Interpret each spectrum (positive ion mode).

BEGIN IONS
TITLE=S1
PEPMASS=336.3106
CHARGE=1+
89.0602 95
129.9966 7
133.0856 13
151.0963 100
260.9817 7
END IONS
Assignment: Tentatively Triethylene Glycol Monododecyl Ether, CCCCCCCCCCCCOCCOCCOCCO or a related isomer (C18H38O4, [M+NH4]+). Class: Organooxygen compounds. Confidence 0.53. tR 7.8 min.
Chance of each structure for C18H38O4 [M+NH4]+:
39% Triethylene Glycol Monododecyl Ether, CCCCCCCCCCCCOCCOCCOCCO
3% 2-[2-(2-dodecan-5-yloxyethoxy)ethoxy]ethanol, CCCCCCCC(CCCC)OCCOCCOCCO
58% something else
Assigned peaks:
151.0963 C6H15O4+

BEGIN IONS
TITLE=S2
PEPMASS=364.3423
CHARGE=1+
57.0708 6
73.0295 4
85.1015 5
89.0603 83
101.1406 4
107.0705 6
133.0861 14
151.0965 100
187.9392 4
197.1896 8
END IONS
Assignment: Tentatively 2-[2-(2-tetradecoxyethoxy)ethoxy]ethanol, CCCCCCCCCCCCCCOCCOCCOCCO or a related isomer (C20H42O4, [M+NH4]+). Class: Organooxygen compounds. Confidence 0.59. tR 7.7 min.
Chance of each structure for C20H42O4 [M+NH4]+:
59% 2-[2-(2-tetradecoxyethoxy)ethoxy]ethanol, CCCCCCCCCCCCCCOCCOCCOCCO
41% something else
Assigned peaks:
57.0708 C4H9+
73.0295 C3H5O2+
85.1015 C6H13+
107.0705 C4H11O3+
151.0965 C6H15O4+
197.1896 C13H25O+

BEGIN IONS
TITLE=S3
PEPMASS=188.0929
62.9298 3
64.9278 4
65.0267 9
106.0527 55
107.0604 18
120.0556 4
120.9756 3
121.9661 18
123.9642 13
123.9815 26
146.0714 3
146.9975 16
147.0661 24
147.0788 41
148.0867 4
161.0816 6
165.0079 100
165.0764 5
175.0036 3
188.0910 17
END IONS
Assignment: Composition C9H10N5+; not identified further. This scan alone may not settle the call. Much of the strong signal is not assigned to this ion. tR 7.8 min.

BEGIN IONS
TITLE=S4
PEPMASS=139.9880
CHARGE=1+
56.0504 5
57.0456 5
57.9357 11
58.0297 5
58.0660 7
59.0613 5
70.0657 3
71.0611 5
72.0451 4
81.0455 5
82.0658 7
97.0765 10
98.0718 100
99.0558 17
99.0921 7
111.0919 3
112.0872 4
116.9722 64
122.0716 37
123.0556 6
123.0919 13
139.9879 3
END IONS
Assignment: Unknown. tR 7.7 min.

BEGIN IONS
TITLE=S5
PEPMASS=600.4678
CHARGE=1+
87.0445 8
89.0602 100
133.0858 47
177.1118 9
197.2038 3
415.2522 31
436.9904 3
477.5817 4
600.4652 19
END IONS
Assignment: [M+NH4]+ of C30H62O10; probably Polidocanol, CCCCCCCCCCCCOCCOCCOCCOCCOCCOCCOCCOCCOCCO or a near isomer. Class: Organooxygen compounds. Confidence 0.84. tR 7.8 min.
Chance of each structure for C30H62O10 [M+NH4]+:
84% Polidocanol, CCCCCCCCCCCCOCCOCCOCCOCCOCCOCCOCCOCCOCCO
16% something else
Assigned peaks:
87.0445 C4H7O2+
89.0602 C4H9O2+
133.0858 C6H13O3+
177.1118 C8H17O4+
600.4652 precursor

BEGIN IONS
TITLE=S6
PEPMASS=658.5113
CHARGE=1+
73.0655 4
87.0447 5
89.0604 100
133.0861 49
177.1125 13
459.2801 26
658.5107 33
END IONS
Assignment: Ion C33H72NO11+, likely [M+NH4]+ of C33H68O11; structure open. Class: Organooxygen compounds. Confidence 0.78. tR 7.7 min.
Chance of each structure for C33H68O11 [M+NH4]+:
23% C13-Alcohol-10-ethoxylate, CCCCCCCCCCCCCOCCOCCOCCOCCOCCOCCOCCOCCOCCOCCO
20% CCCCCCCCCCCC(C)OCCOCCOCCOCCOCCOCCOCCOCCOCCOCCO
5% CC(C)CCCCCCCCCCOCCOCCOCCOCCOCCOCCOCCOCCOCCOCCO
52% something else
Assigned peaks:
87.0447 C4H7O2+
89.0604 C4H9O2+
133.0861 C6H13O3+
177.1125 C8H17O4+
459.2801 C20H43O11+
658.5107 precursor

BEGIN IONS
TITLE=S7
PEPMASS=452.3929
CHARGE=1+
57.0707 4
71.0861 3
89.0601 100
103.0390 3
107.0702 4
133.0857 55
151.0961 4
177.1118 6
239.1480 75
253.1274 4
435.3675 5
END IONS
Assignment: [M+NH4]+ of C24H50O6; probably CCCCCCCCCCCCCCOCCOCCOCCOCCOCCO or a near isomer. Confidence 0.75. tR 7.8 min.
Chance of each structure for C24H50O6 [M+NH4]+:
75% CCCCCCCCCCCCCCOCCOCCOCCOCCOCCO
25% something else
Assigned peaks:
107.0702 C4H11O3+
151.0961 C6H15O4+
435.3675 C24H51O6+

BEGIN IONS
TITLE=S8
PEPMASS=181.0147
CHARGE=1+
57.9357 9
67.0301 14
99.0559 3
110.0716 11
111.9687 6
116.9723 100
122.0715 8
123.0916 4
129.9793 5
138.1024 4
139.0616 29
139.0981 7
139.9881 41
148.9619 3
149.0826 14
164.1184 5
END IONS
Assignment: Probably not a sample metabolite as such: nickel adduct ion, NiC6H9N3+. Confidence 0.63. tR 7.7 min.

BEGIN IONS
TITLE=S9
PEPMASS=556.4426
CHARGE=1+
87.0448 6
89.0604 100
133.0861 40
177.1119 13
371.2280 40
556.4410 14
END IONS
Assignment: [M+NH4]+ of C28H58O9; probably Octaethylene glycol monododecyl ether, CCCCCCCCCCCCOCCOCCOCCOCCOCCOCCOCCOCCO or a near isomer. Confidence 0.74. tR 7.7 min.
Chance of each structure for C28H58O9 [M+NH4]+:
74% Octaethylene glycol monododecyl ether, CCCCCCCCCCCCOCCOCCOCCOCCOCCOCCOCCOCCO
26% something else
Assigned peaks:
87.0448 C4H7O2+
89.0604 C4H9O2+
133.0861 C6H13O3+
177.1119 C8H17O4+
371.2280 C16H35O9+
556.4410 precursor

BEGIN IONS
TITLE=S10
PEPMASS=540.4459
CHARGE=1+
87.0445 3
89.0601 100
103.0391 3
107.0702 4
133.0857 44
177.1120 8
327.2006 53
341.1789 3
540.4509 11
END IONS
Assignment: Tentatively CCCCCCCCCCCCCCOCCOCCOCCOCCOCCOCCOCCO or a related isomer (C28H58O8, [M+NH4]+). Class: Organooxygen compounds. Confidence 0.61. tR 7.8 min.
Chance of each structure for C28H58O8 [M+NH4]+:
61% CCCCCCCCCCCCCCOCCOCCOCCOCCOCCOCCOCCO
39% something else
Assigned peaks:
107.0702 C4H11O3+
540.4509 precursor

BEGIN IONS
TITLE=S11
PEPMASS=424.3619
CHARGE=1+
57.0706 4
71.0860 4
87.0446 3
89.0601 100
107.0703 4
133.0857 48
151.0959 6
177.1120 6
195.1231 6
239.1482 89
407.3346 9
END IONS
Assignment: [M+NH4]+ of C22H46O6; probably Laureth-5, CCCCCCCCCCCCOCCOCCOCCOCCOCCO or a near isomer. Class: Organooxygen compounds. Confidence 0.77. tR 7.8 min.
Chance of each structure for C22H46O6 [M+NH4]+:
48% Laureth-5, CCCCCCCCCCCCOCCOCCOCCOCCOCCO
17% CCCCCCCCCCC(C)OCCOCCOCCOCCOCCO
9% CCCCCCCCCC(CC)OCCOCCOCCOCCOCCO
4% CCCCCCCC(CCCC)OCCOCCOCCOCCOCCO
22% something else
Assigned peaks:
57.0706 C4H9+
71.0860 C5H11+
151.0959 C6H15O4+
195.1231 C8H19O5+

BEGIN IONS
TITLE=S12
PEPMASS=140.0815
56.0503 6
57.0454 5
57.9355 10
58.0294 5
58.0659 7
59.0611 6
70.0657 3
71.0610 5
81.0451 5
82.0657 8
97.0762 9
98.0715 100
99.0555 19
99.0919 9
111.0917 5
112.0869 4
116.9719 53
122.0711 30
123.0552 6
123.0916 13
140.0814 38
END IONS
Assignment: Ion C6H10N3O+, likely [M+H]+ of C6H9N3O; structure open. Confidence 0.84. tR 7.9 min.
Assigned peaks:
56.0503 C3H6N+
57.0454 C2H5N2+
58.0294 C2H4NO+
58.0659 C3H8N+
59.0611 C2H7N2+
71.0610 C3H7N2+
81.0451 C4H5N2+
82.0657 C5H8N+
97.0762 C5H9N2+
98.0715 C4H8N3+
99.0555 C4H7N2O+
122.0711 C6H8N3+
123.0552 C6H7N2O+
140.0814 precursor

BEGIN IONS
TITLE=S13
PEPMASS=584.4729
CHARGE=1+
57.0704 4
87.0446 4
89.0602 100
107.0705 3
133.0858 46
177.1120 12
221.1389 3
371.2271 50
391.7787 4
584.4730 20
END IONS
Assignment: Tentatively CCCCCCCCCCCCCCOCCOCCOCCOCCOCCOCCOCCOCCO or a related isomer (C30H62O9, [M+NH4]+). Class: Organooxygen compounds. Confidence 0.59. tR 7.8 min.
Chance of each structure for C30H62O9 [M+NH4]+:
59% CCCCCCCCCCCCCCOCCOCCOCCOCCOCCOCCOCCOCCO
41% something else
Assigned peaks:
89.0602 C4H9O2+
133.0858 C6H13O3+
177.1120 C8H17O4+
371.2271 C16H35O9+
584.4730 precursor

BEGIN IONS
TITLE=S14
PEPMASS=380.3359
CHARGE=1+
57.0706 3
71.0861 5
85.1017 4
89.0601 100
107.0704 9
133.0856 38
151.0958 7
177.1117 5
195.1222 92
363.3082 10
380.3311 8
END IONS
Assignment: Tentatively 3,6,9,12-Tetraoxatetracosan-1-ol, CCCCCCCCCCCCOCCOCCOCCOCCO or a related isomer (C20H42O5, [M+NH4]+). Class: Organooxygen compounds. Confidence 0.69. tR 7.8 min.
Chance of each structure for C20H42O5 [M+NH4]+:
69% 3,6,9,12-Tetraoxatetracosan-1-ol, CCCCCCCCCCCCOCCOCCOCCOCCO
9% 2-[2-[2-(2-dodecan-2-yloxyethoxy)ethoxy]ethoxy]ethanol, CCCCCCCCCCC(C)OCCOCCOCCOCCO
6% 2-[2-[2-(2-dodecan-3-yloxyethoxy)ethoxy]ethoxy]ethanol, CCCCCCCCCC(CC)OCCOCCOCCOCCO
16% something else
Assigned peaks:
71.0861 C5H11+
107.0704 C4H11O3+
195.1222 C8H19O5+

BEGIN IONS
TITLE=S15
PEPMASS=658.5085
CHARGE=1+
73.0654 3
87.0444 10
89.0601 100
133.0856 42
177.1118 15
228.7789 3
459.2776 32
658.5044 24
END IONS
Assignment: Ion C33H72NO11+, likely [M+NH4]+ of C33H68O11; structure open. Confidence 0.78. tR 7.8 min.
Chance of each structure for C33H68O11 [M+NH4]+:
23% C13-Alcohol-10-ethoxylate, CCCCCCCCCCCCCOCCOCCOCCOCCOCCOCCOCCOCCOCCOCCO
20% CCCCCCCCCCCC(C)OCCOCCOCCOCCOCCOCCOCCOCCOCCOCCO
5% CC(C)CCCCCCCCCCOCCOCCOCCOCCOCCOCCOCCOCCOCCOCCO
52% something else
Assigned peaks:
87.0444 C4H7O2+
89.0601 C4H9O2+
133.0856 C6H13O3+
177.1118 C8H17O4+
658.5044 precursor

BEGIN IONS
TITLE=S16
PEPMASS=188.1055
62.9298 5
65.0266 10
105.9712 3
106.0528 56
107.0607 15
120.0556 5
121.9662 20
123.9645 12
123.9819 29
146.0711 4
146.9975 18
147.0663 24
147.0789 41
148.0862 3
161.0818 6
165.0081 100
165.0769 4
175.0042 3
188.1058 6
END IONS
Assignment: By mass alone: 120.0556 C6H6N3+. tR 7.8 min.

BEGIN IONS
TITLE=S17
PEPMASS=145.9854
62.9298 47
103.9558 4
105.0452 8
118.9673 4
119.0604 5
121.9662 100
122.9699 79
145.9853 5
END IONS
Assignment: Reads as inorganic or metal-containing ion. Confidence 0.80. tR 7.8 min.

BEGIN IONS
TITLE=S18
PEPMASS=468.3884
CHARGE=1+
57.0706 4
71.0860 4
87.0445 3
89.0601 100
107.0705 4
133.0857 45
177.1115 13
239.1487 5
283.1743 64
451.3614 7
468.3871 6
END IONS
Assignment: Ion C24H54NO7+, likely [M+NH4]+ of C24H50O7; structure open. Confidence 0.84. tR 7.8 min.
Chance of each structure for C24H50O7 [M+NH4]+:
38% Hexaethylene glycol monododecyl ether, CCCCCCCCCCCCOCCOCCOCCOCCOCCOCCO
5% CCCCCCCCCCC(C)OCCOCCOCCOCCOCCOCCO (in silico)
57% something else
Assigned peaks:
107.0705 C4H11O3+
239.1487 C10H23O6+
468.3871 precursor

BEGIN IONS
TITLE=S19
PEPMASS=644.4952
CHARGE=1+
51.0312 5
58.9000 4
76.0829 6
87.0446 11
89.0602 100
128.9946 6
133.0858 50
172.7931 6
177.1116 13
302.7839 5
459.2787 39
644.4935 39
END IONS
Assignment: Tentative composition C32H70NO11+. The call may need more than this one scan. Confidence 0.66. tR 7.8 min.
Chance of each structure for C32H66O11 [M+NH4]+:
36% CCCCCCCCCCCCOCCOCCOCCOCCOCCOCCOCCOCCOCCOCCO
64% something else
Assigned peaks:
87.0446 C4H7O2+
89.0602 C4H9O2+
133.0858 C6H13O3+
177.1116 C8H17O4+
644.4935 precursor

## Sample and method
Source: Solanum tuberosum
Mass spectrometer: Orbitrap
Sample: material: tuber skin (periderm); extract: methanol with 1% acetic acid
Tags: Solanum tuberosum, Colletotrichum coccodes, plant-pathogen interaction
